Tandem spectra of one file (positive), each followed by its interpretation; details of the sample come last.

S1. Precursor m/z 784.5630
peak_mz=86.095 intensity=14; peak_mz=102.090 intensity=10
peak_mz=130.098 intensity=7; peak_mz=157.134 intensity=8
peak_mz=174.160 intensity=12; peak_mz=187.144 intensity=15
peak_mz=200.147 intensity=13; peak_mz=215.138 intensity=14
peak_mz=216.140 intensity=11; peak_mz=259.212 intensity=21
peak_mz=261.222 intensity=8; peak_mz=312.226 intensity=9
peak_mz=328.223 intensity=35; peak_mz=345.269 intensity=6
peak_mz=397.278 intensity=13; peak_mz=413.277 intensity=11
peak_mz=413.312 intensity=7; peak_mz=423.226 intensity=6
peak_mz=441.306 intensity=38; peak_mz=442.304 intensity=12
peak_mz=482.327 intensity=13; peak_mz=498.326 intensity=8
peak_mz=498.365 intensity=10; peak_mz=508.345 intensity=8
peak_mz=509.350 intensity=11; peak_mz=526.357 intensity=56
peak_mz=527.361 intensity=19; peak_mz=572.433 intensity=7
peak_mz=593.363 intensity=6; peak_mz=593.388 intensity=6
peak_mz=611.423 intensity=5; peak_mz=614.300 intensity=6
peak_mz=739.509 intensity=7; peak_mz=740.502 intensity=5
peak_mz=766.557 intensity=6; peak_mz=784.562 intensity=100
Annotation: Mass differences fit C2H7N to 739.509. Low-mass fragments fit 174.160 C8H20N3O+, 157.134 C8H17N2O+, 86.095 C5H12N+. Retention time: 67 s.

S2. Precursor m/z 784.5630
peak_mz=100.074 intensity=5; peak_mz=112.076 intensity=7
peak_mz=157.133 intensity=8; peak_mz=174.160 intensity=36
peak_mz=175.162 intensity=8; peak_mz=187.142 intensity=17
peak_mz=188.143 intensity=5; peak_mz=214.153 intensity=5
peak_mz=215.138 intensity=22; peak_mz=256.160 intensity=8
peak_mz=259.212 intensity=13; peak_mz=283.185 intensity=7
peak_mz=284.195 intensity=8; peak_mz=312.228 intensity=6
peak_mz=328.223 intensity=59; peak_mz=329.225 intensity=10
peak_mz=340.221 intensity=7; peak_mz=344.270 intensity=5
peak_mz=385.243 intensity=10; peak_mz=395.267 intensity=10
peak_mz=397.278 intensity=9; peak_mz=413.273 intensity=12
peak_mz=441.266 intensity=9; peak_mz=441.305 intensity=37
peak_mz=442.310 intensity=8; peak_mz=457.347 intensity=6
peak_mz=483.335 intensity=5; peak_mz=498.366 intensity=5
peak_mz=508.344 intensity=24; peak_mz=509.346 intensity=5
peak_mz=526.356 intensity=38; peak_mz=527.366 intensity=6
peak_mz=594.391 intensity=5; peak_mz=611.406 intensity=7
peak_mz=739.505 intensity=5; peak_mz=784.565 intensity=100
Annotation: Low-mass fragments fit 174.160 C8H20N3O+, 112.076 C6H10NO+. Retention time: 69 s.

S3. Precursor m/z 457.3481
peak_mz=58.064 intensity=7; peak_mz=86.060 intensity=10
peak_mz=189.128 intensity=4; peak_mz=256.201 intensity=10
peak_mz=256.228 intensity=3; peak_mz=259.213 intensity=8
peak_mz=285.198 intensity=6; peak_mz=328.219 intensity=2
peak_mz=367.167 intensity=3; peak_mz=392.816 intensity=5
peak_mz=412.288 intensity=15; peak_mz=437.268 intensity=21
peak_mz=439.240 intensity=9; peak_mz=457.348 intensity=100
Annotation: Mass differences fit C2H7N to 412.288. Low-mass fragments fit 86.060 C4H8NO+, 58.064 C3H8N+. Retention time: 70 s.

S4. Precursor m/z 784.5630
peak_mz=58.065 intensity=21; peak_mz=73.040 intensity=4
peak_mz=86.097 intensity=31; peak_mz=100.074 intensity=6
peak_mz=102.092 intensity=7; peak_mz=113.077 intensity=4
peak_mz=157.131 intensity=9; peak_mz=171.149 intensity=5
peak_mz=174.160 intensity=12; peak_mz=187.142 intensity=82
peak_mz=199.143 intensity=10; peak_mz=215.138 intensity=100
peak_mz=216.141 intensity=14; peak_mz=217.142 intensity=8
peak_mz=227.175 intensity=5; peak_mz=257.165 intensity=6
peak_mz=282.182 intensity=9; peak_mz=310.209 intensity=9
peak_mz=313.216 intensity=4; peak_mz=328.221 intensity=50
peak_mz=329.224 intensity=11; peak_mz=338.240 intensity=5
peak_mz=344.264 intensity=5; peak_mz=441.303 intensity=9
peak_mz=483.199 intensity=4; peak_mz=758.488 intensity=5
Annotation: Ion formula probably C38H74N9O8+. Confidence 0.53. Retention time: 67 s.
Annotated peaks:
m/z 441.303 C17H41N6O7+
m/z 344.264 C16H34N5O3+
m/z 313.216 C21H29O2+
m/z 282.182 C14H24N3O3+
m/z 257.165 C16H21N2O+
m/z 227.175 C12H23N2O2+
m/z 215.138 C10H19N2O3+
m/z 174.160 C8H20N3O+
m/z 171.149 C9H19N2O+
m/z 102.092 C5H12NO+
m/z 86.097 C5H12N+
m/z 73.040 C2H5N2O+
m/z 58.065 C3H8N+

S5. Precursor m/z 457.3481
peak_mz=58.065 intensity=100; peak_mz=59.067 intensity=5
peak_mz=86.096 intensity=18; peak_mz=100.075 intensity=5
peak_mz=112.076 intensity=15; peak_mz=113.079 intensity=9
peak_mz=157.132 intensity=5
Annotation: Low-mass fragments fit 112.076 C6H10NO+, 86.096 C5H12N+, 58.065 C3H8N+. Retention time: 70 s.

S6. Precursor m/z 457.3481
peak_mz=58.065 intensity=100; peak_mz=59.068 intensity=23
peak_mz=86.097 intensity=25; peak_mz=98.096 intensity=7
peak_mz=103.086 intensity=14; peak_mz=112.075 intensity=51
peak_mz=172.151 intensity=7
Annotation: Low-mass fragments fit 103.086 C4H11N2O+, 98.096 C6H12N+, 86.097 C5H12N+, 58.065 C3H8N+. Retention time: 68 s.

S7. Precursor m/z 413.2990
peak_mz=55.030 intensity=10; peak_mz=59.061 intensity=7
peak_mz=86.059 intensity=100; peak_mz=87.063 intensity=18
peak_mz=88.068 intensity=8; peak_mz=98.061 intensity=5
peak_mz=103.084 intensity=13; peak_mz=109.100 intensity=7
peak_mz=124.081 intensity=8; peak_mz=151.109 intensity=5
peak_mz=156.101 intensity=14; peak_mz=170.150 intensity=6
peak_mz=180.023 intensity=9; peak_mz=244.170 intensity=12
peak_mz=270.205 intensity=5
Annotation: Low-mass fragments fit 109.100 C8H13+, 98.061 C5H8NO+, 86.059 C4H8NO+. Retention time: 68 s.

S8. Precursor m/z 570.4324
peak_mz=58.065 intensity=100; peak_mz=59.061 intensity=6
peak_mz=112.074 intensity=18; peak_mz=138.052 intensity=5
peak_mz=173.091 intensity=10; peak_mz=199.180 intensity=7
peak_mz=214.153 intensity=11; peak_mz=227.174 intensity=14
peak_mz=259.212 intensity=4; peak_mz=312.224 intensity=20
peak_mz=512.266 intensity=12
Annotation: Ion formula probably C28H56N7O5+. Confidence 0.58. Retention time: 64 s.
Annotated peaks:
m/z 312.224 C11H30N5O5+
m/z 259.212 C12H27N4O2+
m/z 227.174 C12H23N2O2+
m/z 199.180 C11H23N2O+
m/z 59.061 C2H7N2+
m/z 58.065 C3H8N+

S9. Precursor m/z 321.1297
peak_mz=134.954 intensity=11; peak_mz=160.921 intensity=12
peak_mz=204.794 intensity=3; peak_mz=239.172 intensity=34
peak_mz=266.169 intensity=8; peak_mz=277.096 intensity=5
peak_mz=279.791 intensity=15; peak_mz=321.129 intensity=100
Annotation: Ion formula probably C15H22NaO6+. A better scan would help confirm this. Retention time: 71 s.

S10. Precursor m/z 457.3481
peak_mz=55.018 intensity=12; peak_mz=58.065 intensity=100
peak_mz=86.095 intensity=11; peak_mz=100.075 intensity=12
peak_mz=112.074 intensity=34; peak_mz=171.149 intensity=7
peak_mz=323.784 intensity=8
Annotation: Low-mass fragments fit 86.095 C5H12N+, 58.065 C3H8N+, 55.018 C3H3O+. Retention time: 66 s.

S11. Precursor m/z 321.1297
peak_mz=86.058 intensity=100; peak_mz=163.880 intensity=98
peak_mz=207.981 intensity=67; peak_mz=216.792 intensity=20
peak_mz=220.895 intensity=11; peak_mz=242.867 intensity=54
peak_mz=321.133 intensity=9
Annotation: Ion formula probably C15H22NaO6+. A better scan would help confirm this. Much of the strong signal is not assigned to this ion. Retention time: 67 s.

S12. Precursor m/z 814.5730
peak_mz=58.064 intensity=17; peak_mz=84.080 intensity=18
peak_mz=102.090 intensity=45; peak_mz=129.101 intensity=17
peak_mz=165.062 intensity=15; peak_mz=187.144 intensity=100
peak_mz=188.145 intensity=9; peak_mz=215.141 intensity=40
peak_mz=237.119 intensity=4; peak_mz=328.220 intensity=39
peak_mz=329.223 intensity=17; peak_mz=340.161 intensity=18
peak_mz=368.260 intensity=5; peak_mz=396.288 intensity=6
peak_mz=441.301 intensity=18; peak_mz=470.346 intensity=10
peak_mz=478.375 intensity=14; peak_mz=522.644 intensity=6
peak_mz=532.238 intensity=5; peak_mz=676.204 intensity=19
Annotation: Low-mass fragments fit 84.080 C5H10N+, 58.064 C3H8N+. Retention time: 66 s.

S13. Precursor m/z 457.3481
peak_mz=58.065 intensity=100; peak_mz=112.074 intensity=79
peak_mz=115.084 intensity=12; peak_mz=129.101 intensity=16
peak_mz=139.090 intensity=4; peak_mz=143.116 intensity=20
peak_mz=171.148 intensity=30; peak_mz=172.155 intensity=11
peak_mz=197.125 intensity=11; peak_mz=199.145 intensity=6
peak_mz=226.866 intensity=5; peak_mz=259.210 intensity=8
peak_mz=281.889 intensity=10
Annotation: Low-mass fragments fit 172.155 C7H18N5+, 58.065 C3H8N+. Retention time: 70 s.

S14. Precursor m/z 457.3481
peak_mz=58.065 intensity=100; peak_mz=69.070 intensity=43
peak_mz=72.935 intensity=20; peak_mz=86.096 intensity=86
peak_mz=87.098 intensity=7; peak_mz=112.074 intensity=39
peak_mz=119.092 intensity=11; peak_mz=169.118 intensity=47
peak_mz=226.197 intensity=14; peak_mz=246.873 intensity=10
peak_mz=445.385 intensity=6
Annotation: Low-mass fragments fit 86.096 C5H12N+, 69.070 C5H9+, 58.065 C3H8N+. Retention time: 64 s.

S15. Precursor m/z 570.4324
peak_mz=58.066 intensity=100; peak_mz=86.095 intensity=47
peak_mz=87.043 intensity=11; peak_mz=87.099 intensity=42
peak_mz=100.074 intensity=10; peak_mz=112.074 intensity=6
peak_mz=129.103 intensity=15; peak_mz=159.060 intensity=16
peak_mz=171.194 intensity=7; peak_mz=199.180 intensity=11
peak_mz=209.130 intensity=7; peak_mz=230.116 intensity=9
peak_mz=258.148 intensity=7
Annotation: Low-mass fragments fit 129.103 C6H13N2O+, 58.066 C3H8N+. Retention time: 68 s.

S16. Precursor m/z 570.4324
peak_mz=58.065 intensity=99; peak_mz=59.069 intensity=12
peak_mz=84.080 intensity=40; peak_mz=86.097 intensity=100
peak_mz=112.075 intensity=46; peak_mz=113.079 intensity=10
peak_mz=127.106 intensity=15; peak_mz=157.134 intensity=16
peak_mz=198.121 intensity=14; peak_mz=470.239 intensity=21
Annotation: Low-mass fragments fit 157.134 C8H17N2O+, 86.097 C5H12N+, 84.080 C5H10N+, 58.065 C3H8N+. Retention time: 65 s.

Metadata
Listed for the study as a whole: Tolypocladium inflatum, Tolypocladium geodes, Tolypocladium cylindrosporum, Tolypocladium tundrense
Instrument: 6545 Q-TOF LC/MS
Preparation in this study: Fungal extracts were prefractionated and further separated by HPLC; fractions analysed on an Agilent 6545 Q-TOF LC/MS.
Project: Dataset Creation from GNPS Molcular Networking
